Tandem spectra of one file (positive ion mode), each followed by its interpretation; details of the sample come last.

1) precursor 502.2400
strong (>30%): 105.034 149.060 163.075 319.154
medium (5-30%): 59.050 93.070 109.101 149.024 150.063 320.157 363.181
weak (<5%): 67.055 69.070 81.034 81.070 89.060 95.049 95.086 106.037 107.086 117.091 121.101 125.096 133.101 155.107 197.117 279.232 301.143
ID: Low-mass fragments fit 109.101 C8H13+, 93.070 C7H9+, 59.050 C3H7O+. Tentative formulas, best first: C22H36N3O10+, score 0.14. Eluted at 238 s.

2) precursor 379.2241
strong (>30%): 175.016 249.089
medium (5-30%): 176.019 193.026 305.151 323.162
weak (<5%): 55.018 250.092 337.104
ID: Tentative formulas, best first: C18H36O6P+, score 0.65; C23H32NaO3+, score 0.10. The first would be C18H35O6P as [M+H]+. If C18H36O6P+: assigned ions: 323.162 C14H28O6P+, 305.151 C14H26O5P+, 249.089 C10H18O5P+, 193.026 C6H10O5P+, 175.016 C6H8O4P+. Eluted at 241 s.

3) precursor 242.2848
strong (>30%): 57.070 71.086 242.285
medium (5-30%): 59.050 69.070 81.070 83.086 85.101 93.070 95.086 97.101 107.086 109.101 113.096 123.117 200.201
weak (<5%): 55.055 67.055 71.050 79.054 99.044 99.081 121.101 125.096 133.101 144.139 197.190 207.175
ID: Composition C16H36N+; not identified further. A better scan would help confirm this. Eluted at 240 s.
Fragment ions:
55.055 C4H7+
57.070 C4H9+
69.070 C5H9+
71.086 C5H11+
83.086 C6H11+
85.101 C6H13+
97.101 C7H13+
242.285 C16H36N+ precursor

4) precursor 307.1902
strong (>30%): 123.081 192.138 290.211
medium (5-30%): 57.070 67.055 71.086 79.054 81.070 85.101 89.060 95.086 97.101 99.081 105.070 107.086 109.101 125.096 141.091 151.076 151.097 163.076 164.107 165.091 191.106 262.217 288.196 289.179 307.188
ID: Composition C18H27O4+; not identified further. A better scan would help confirm this. Much of the strong signal is not assigned to this ion. Eluted at 239 s.

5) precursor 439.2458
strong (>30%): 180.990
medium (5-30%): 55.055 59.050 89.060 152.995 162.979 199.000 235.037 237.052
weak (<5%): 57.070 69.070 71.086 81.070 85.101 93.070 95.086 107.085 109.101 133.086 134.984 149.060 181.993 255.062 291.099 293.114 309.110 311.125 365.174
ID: Ion C20H40O8P+, likely [M+H]+ of C20H39O8P; structure open. Eluted at 239 s.
Fragment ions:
55.055 C4H7+
57.070 C4H9+
59.050 C3H7O+
89.060 C4H9O2+
152.995 C3H6O5P+
162.979 C4H4O5P+
180.990 C4H6O6P+
199.000 C4H8O7P+
235.037 C8H12O6P+
237.052 C8H14O6P+
311.125 C12H24O7P+
Possible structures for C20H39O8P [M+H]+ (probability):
CCCCOC(=O)C(CC(=O)OCCCCO)P(=O)(OCCCC)OCCCC (in silico) (0.12)
CCCCOC(=O)C(CC(=O)OCC(O)CC)P(=O)(OCCCC)OCCCC (in silico) (0.03)
something else (0.85)

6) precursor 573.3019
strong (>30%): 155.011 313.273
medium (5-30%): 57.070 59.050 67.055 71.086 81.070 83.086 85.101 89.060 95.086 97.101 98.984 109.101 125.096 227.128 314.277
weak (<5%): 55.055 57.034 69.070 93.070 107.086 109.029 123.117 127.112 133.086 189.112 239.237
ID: Likely the lipid LPI 16:0 (C25H49O12P, [M+H]+). Eluted at 241 s.
Fragment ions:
57.070 C4H9+
59.050 C3H7O+
67.055 C5H7+
69.070 C5H9+
71.086 C5H11+
81.070 C6H9+
83.086 C6H11+
85.101 C6H13+
89.060 C4H9O2+
95.086 C7H11+
97.101 C7H13+
98.984 H4O4P+
109.101 C8H13+
125.096 C8H13O+
155.011 C3H8O5P+
227.128 C12H19O4+
313.273 C19H37O3+

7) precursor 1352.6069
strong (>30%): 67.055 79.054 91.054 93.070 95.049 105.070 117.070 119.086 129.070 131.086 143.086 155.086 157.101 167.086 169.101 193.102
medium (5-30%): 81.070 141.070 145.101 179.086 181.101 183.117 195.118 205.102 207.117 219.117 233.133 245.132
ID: Low-mass fragments fit 169.101 C13H13+, 157.101 C12H13+, 155.086 C12H11+, 145.101 C11H13+, 143.086 C11H11+, 141.070 C11H9+, 131.086 C10H11+, 129.070 C10H9+, 119.086 C9H11+, 117.070 C9H9+, 105.070 C8H9+, 95.049 C6H7O+, 93.070 C7H9+, 91.054 C7H7+, 81.070 C6H9+, 79.054 C6H7+, 67.055 C5H7+. Often a marker: 91.054 (benzyl or tropylium); isomers are possible. Eluted at 241 s.

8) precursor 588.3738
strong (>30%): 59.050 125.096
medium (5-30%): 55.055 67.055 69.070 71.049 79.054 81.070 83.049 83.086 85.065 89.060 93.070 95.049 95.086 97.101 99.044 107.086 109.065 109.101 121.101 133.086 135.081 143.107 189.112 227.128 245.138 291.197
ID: Ion C30H54NO10+, likely [M+NH4]+ of C30H50O10; structure open. Eluted at 237 s.
Fragment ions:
55.055 C4H7+
59.050 C3H7O+
67.055 C5H7+
69.070 C5H9+
71.049 C4H7O+
79.054 C6H7+
81.070 C6H9+
83.049 C5H7O+
83.086 C6H11+
85.065 C5H9O+
89.060 C4H9O2+
93.070 C7H9+
95.049 C6H7O+
95.086 C7H11+
97.101 C7H13+
99.044 C5H7O2+
107.086 C8H11+
109.065 C7H9O+
109.101 C8H13+
121.101 C9H13+
125.096 C8H13O+
133.086 C6H13O3+
135.081 C9H11O+
143.107 C8H15O2+
189.112 C9H17O4+
227.128 C12H19O4+
245.138 C12H21O5+
291.197 C18H27O3+

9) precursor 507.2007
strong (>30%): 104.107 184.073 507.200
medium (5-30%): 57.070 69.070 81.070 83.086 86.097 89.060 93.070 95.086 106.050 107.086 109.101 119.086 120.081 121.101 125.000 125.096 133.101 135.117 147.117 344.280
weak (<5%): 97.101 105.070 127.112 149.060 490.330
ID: Low-mass fragments fit 147.117 C11H15+, 135.117 C10H15+, 133.101 C10H13+, 125.096 C8H13O+, 121.101 C9H13+, 120.081 C8H10N+, 119.086 C9H11+, 109.101 C8H13+, 107.086 C8H11+, 106.050 C3H8NO3+, 104.107 C5H14NO+, 95.086 C7H11+, 93.070 C7H9+, 89.060 C4H9O2+, 86.097 C5H12N+, 83.086 C6H11+, 81.070 C6H9+, 69.070 C5H9+, 57.070 C4H9+. Often a marker: 104.107 (choline); isomers are possible. Eluted at 238 s.

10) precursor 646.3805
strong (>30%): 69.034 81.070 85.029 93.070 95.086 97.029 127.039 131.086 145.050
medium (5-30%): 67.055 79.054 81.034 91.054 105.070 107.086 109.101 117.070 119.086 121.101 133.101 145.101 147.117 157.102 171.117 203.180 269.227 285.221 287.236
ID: Best ion formula, uncertain: C32H56NO12+. Eluted at 241 s.
Fragment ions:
67.055 C5H7+
69.034 C4H5O+
79.054 C6H7+
81.034 C5H5O+
81.070 C6H9+
85.029 C4H5O2+
91.054 C7H7+
93.070 C7H9+
95.086 C7H11+
97.029 C5H5O2+
105.070 C8H9+
107.086 C8H11+
109.101 C8H13+
117.070 C9H9+
119.086 C9H11+
121.101 C9H13+
127.039 C6H7O3+
131.086 C10H11+
133.101 C10H13+
145.050 C6H9O4+
145.101 C11H13+
147.117 C11H15+
157.102 C12H13+
171.117 C13H15+
203.180 C15H23+
269.227 C20H29+
285.221 C20H29O+
287.236 C20H31O+
Possible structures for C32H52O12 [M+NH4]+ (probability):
CCCCCC=CCC=CCC=CCC=CCCCC(=O)OC1C(CO)OC(OC2(CO)OC(CO)C(O)C2O)C(O)C1O (0.07)
CCCCCC=CCC=CCC=CCC=CCCCC(=O)OCC1(OC2OC(CO)C(O)C(O)C2O)OC(CO)C(O)C1O (0.04)
something else (0.89)

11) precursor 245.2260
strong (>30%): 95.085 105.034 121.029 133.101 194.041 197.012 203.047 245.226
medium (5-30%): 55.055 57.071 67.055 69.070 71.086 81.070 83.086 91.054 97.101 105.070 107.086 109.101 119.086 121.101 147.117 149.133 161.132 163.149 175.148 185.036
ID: Composition C18H29+; not identified further. Eluted at 237 s.
Fragment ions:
55.055 C4H7+
57.071 C4H9+
67.055 C5H7+
69.070 C5H9+
71.086 C5H11+
81.070 C6H9+
83.086 C6H11+
91.054 C7H7+
95.085 C7H11+
97.101 C7H13+
105.070 C8H9+
107.086 C8H11+
109.101 C8H13+
119.086 C9H11+
121.101 C9H13+
133.101 C10H13+
147.117 C11H15+ loss of C7H14
149.133 C11H17+ loss of C7H12
161.132 C12H17+ loss of C6H12
163.149 C12H19+ loss of C6H10
175.148 C13H19+ loss of C5H10
245.226 C18H29+ precursor

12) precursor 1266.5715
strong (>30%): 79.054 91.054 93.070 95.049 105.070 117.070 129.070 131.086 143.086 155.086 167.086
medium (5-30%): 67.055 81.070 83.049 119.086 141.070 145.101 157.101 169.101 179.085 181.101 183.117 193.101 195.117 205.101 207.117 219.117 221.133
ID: Low-mass fragments fit 169.101 C13H13+, 157.101 C12H13+, 155.086 C12H11+, 145.101 C11H13+, 143.086 C11H11+, 141.070 C11H9+, 131.086 C10H11+, 129.070 C10H9+, 119.086 C9H11+, 117.070 C9H9+, 105.070 C8H9+, 95.049 C6H7O+, 93.070 C7H9+, 91.054 C7H7+, 83.049 C5H7O+, 81.070 C6H9+, 79.054 C6H7+, 67.055 C5H7+. Often a marker: 91.054 (benzyl or tropylium); isomers are possible. Eluted at 237 s.

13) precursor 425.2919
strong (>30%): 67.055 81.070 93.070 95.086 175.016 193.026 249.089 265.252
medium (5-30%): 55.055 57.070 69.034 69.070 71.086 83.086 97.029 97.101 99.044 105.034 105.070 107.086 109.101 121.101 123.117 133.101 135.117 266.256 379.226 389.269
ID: Best ion formula, uncertain: C24H41O6+. A better scan would help confirm this. Eluted at 241 s.
Fragment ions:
55.055 C4H7+
57.070 C4H9+
67.055 C5H7+
69.034 C4H5O+
69.070 C5H9+
71.086 C5H11+
81.070 C6H9+
83.086 C6H11+
93.070 C7H9+
95.086 C7H11+
97.029 C5H5O2+
97.101 C7H13+
99.044 C5H7O2+
105.034 C7H5O+
105.070 C8H9+
107.086 C8H11+
109.101 C8H13+
121.101 C9H13+
123.117 C9H15+
133.101 C10H13+
135.117 C10H15+
265.252 C18H33O+
389.269 C24H37O4+ loss of 2 H2O

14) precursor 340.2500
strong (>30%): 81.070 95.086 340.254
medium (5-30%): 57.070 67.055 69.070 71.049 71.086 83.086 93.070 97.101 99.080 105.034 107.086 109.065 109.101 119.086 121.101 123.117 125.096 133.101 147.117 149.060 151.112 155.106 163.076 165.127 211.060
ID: Best ion formula, uncertain: C19H34NO4+. This ion alone may not settle the call. Eluted at 237 s.
Fragment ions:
57.070 C4H9+
67.055 C5H7+
69.070 C5H9+
71.049 C4H7O+
71.086 C5H11+
81.070 C6H9+
83.086 C6H11+
93.070 C7H9+
95.086 C7H11+
97.101 C7H13+
99.080 C6H11O+
105.034 C7H5O+
107.086 C8H11+
109.065 C7H9O+
109.101 C8H13+
119.086 C9H11+
121.101 C9H13+
123.117 C9H15+
125.096 C8H13O+
133.101 C10H13+
147.117 C11H15+
149.060 C9H9O2+
151.112 C10H15O+
155.106 C9H15O2+
163.076 C10H11O2+
165.127 C11H17O+

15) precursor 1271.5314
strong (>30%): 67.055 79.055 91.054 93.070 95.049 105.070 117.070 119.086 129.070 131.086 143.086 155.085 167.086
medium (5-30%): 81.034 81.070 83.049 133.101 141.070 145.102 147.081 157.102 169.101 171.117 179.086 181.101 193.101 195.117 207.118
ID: Low-mass fragments fit 171.117 C13H15+, 169.101 C13H13+, 157.102 C12H13+, 155.085 C12H11+, 145.102 C11H13+, 143.086 C11H11+, 141.070 C11H9+, 133.101 C10H13+, 131.086 C10H11+, 129.070 C10H9+, 119.086 C9H11+, 117.070 C9H9+, 105.070 C8H9+, 95.049 C6H7O+, 93.070 C7H9+, 91.054 C7H7+, 83.049 C5H7O+, 81.070 C6H9+, 81.034 C5H5O+, 79.055 C6H7+, 67.055 C5H7+. Often a marker: 91.054 (benzyl or tropylium); isomers are possible. Eluted at 239 s.

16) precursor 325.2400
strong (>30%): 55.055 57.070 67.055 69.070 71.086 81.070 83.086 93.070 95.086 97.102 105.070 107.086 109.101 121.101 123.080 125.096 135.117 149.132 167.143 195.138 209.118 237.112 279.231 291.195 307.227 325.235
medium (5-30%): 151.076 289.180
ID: Best ion formula, uncertain: C19H33O4+. Eluted at 238 s.
Fragment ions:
55.055 C4H7+
57.070 C4H9+
67.055 C5H7+
69.070 C5H9+
71.086 C5H11+
81.070 C6H9+
83.086 C6H11+
93.070 C7H9+
95.086 C7H11+
97.102 C7H13+
105.070 C8H9+
107.086 C8H11+
109.101 C8H13+
121.101 C9H13+
123.080 C8H11O+
125.096 C8H13O+
135.117 C10H15+
149.132 C11H17+
151.076 C9H11O2+
167.143 C11H19O+
195.138 C12H19O2+
209.118 C12H17O3+
279.231 C18H31O2+ loss of CH2O2
291.195 C18H27O3+ loss of CH6O
307.227 C19H31O3+ loss of H2O
325.235 C19H33O4+ precursor

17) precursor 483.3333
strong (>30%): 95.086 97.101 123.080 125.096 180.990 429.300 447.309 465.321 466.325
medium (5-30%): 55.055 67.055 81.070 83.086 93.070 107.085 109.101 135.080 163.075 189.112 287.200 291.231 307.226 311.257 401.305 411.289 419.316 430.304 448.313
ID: Best ion formula, uncertain: C27H47O7+. A better scan would help confirm this. Eluted at 237 s.
Fragment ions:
55.055 C4H7+
67.055 C5H7+
81.070 C6H9+
83.086 C6H11+
93.070 C7H9+
95.086 C7H11+
97.101 C7H13+
107.085 C8H11+
109.101 C8H13+
123.080 C8H11O+
125.096 C8H13O+
135.080 C9H11O+
163.075 C10H11O2+
189.112 C9H17O4+
291.231 C19H31O2+
307.226 C19H31O3+
311.257 C19H35O3+
401.305 C26H41O3+ loss of CH6O4
411.289 C27H39O3+ loss of H8O4
419.316 C26H43O4+ loss of CH2O2 + H2O
429.300 C27H41O4+ loss of 3 H2O
447.309 C27H43O5+ loss of 2 H2O
465.321 C27H45O6+ loss of H2O

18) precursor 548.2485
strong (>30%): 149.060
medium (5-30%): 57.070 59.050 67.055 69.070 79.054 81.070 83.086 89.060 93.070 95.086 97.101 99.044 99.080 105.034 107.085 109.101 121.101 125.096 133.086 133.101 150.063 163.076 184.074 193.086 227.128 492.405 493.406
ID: Best ion formula, uncertain: C28H38NO10+. Eluted at 236 s.
Fragment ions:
57.070 C4H9+
59.050 C3H7O+
67.055 C5H7+
69.070 C5H9+
79.054 C6H7+
81.070 C6H9+
83.086 C6H11+
89.060 C4H9O2+
93.070 C7H9+
95.086 C7H11+
97.101 C7H13+
99.044 C5H7O2+
99.080 C6H11O+
105.034 C7H5O+
107.085 C8H11+
109.101 C8H13+
121.101 C9H13+
125.096 C8H13O+
133.086 C6H13O3+
133.101 C10H13+
149.060 C9H9O2+
163.076 C10H11O2+
193.086 C11H13O3+
227.128 C12H19O4+
Possible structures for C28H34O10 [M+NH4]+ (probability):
bis[2-(2-benzoyloxyethoxy)ethyl] hexanedioate, O=C(CCCCC(=O)OCCOCCOC(=O)c1ccccc1)OCCOCCOC(=O)c1ccccc1 (0.30)
something else (0.70)

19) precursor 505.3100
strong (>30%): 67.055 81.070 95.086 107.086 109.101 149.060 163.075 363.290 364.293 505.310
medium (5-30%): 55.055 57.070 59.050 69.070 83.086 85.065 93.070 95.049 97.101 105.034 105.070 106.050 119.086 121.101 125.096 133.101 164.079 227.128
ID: Low-mass fragments fit 133.101 C10H13+, 125.096 C8H13O+, 121.101 C9H13+, 119.086 C9H11+, 109.101 C8H13+, 107.086 C8H11+, 106.050 C3H8NO3+, 105.070 C8H9+, 97.101 C7H13+, 95.086 C7H11+, 95.049 C6H7O+, 93.070 C7H9+, 85.065 C5H9O+, 83.086 C6H11+, 81.070 C6H9+, 69.070 C5H9+, 67.055 C5H7+, 59.050 C3H7O+, 57.070 C4H9+, 55.055 C4H7+. Tentative formulas, best first: C28H45N2O4S+, score 0.48. Eluted at 239 s.

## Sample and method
Sample origin: Homo sapiens
Instrument: Q Exactive
Extract: ethanol-water (9:1)
Material: oral cavity swab
Method: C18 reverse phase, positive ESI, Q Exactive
Time: day 3
